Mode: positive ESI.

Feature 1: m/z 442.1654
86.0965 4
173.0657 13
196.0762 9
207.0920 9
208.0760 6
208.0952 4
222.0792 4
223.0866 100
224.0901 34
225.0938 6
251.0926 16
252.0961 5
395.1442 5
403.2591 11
Not annotated. Observed at 3.6 min.

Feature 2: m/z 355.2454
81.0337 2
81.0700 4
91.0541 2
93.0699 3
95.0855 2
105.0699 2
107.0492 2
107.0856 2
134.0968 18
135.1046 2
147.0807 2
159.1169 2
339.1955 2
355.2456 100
Fragments with one fitting formula: 159.1169 C12H15+, 134.0968 C9H12N+, 107.0856 C8H11+, 107.0492 C7H7O+, 105.0699 C8H9+, 95.0855 C7H11+, 93.0699 C7H9+, 91.0541 C7H7+, 81.0700 C6H9+, 81.0337 C5H5O+. Observed at 3.8 min.

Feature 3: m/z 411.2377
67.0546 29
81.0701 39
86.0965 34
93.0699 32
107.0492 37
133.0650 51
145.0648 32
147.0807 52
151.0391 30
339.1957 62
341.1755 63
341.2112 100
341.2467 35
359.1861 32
Fragments with one fitting formula: 107.0492 C7H7O+, 93.0699 C7H9+, 86.0965 C5H12N+, 81.0701 C6H9+, 67.0546 C5H7+. Often a marker: 86.0965 (leucine or isoleucine immonium); isomers are possible. Observed at 4.0 min.

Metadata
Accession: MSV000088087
